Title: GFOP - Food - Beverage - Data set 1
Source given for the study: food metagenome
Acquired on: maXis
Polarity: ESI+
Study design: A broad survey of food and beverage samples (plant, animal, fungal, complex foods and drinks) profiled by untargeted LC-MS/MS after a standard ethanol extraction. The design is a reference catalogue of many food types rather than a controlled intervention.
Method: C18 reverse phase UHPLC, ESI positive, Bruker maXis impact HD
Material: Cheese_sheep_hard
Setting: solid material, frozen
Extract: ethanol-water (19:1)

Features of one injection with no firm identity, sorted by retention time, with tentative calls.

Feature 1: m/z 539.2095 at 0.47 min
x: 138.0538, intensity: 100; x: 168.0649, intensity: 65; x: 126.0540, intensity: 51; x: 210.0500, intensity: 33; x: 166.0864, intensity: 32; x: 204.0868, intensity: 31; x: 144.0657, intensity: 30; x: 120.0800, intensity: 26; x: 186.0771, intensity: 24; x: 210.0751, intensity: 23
Tentative composition C21H35N2O14+. Class: Organooxygen compounds. Estimated probability 0.83.
Annotated peaks: m/z 120.0800 C8H10N+ | m/z 126.0540 C6H8NO2+ | m/z 144.0657 C6H10NO3+ | m/z 166.0864 C9H12NO2+ | m/z 168.0649 C8H10NO3+ | m/z 204.0868 C8H14NO5+ | m/z 210.0751 C10H12NO4+
Structure candidates for C21H34N2O14 [M+H]+, most likely first: 0.14 (NAG)(DAM)-None, CC(=O)NC1C(OC2C(COC(C)=O)OC(O)C(NC(C)=O)C2OC(C)C(=O)O)OC(CO)C(O)C1O | 0.05 (DAG)(NAM)-None, CC(=O)NC1C(OC2C(CO)OC(O)C(NC(C)=O)C2OC(C)C(=O)O)OC(COC(C)=O)C(O)C1O | 0.81 something else

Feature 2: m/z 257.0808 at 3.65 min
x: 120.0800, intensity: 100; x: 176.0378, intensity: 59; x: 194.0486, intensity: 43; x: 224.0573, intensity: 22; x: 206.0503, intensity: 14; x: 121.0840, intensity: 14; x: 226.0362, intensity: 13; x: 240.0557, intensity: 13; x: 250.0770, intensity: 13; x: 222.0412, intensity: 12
By mass alone: 120.0800 C8H10N+. Commonly read as 120.0800 (phenylalanine immonium), though other structures fit.

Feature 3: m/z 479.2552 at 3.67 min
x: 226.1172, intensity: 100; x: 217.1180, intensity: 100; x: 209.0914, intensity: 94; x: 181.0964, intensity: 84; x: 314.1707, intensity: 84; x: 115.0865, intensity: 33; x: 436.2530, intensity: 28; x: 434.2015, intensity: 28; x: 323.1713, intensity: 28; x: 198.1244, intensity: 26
By mass alone: 115.0865 C5H11N2O+.

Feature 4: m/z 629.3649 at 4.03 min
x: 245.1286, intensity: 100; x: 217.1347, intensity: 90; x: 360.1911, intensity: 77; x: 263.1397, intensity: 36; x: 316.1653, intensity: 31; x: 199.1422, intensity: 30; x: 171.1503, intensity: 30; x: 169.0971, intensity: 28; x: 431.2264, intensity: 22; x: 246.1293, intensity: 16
By mass alone: 169.0971 C8H13N2O2+.

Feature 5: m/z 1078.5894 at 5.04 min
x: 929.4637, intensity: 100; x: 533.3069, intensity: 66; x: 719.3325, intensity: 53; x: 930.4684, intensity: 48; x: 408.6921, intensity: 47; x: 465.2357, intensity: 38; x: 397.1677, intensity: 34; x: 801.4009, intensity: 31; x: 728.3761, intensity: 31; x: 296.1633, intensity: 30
No confident match or formula.

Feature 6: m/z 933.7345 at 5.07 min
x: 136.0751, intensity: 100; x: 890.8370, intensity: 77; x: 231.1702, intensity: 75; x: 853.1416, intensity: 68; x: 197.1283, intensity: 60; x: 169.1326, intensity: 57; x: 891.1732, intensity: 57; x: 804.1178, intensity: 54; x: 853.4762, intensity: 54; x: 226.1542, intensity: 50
Unassigned.

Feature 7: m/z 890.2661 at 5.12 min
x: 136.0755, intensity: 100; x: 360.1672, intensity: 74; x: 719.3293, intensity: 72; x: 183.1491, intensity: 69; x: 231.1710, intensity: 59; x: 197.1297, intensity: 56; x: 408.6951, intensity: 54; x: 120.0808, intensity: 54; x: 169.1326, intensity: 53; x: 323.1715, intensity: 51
By mass alone: 136.0755 C8H10NO+, 120.0808 C8H10N+. Commonly read as 136.0755 (tyrosine immonium), 120.0808 (phenylalanine immonium), though other structures fit.

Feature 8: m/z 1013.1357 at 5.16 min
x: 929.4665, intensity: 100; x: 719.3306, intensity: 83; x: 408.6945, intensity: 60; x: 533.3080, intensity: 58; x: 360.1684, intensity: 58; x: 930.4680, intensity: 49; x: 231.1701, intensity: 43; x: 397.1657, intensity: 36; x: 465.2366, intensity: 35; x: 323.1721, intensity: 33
No confident match or formula.

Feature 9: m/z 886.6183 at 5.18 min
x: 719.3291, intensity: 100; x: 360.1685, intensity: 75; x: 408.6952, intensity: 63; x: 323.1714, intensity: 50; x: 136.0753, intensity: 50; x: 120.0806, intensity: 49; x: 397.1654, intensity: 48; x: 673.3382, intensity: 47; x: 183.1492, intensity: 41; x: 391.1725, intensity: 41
By mass alone: 136.0753 C8H10NO+, 120.0806 C8H10N+. Commonly read as 136.0753 (tyrosine immonium), 120.0806 (phenylalanine immonium), though other structures fit.

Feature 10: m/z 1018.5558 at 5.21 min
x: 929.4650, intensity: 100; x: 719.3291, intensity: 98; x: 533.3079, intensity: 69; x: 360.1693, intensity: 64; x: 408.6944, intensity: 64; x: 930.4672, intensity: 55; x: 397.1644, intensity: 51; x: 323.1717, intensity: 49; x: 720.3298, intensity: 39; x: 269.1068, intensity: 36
Unassigned.

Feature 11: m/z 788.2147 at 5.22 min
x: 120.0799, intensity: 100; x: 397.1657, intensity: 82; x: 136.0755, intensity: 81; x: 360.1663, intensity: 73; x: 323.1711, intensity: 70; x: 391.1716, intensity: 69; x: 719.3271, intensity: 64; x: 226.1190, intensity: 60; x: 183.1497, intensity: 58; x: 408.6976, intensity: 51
By mass alone: 136.0755 C8H10NO+. Commonly read as 136.0755 (tyrosine immonium), though other structures fit.

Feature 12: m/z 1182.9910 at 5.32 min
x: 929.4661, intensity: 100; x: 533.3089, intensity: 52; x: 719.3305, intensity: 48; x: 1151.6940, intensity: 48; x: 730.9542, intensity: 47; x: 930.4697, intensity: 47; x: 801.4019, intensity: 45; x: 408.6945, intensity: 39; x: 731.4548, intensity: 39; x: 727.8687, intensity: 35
No annotation.

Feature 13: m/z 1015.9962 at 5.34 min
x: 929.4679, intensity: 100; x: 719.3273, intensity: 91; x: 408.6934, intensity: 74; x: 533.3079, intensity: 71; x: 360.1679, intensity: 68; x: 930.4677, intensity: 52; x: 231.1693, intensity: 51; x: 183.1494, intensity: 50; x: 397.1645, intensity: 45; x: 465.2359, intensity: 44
Not annotated.

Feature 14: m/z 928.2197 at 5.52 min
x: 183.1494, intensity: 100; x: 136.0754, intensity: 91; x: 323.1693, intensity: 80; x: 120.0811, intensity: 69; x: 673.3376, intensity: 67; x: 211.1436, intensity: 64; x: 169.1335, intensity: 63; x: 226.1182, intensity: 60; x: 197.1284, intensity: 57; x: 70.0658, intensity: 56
By mass alone: 169.1335 C9H17N2O+, 136.0754 C8H10NO+, 120.0811 C8H10N+. Commonly read as 136.0754 (tyrosine immonium), 120.0811 (phenylalanine immonium), though other structures fit.

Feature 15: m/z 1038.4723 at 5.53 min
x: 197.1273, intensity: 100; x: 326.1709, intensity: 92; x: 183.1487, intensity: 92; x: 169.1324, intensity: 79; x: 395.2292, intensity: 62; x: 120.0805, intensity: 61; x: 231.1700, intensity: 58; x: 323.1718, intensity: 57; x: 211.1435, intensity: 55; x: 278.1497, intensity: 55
By mass alone: 120.0805 C8H10N+. Commonly read as 120.0805 (phenylalanine immonium), though other structures fit.

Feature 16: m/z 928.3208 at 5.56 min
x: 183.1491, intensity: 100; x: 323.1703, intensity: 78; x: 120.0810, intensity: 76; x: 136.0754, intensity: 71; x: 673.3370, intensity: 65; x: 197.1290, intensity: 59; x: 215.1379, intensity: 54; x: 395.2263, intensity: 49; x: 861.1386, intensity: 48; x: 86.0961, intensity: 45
By mass alone: 136.0754 C8H10NO+, 120.0810 C8H10N+, 86.0961 C5H12N+. Commonly read as 136.0754 (tyrosine immonium), 120.0810 (phenylalanine immonium), 86.0961 (leucine or isoleucine immonium), though other structures fit.
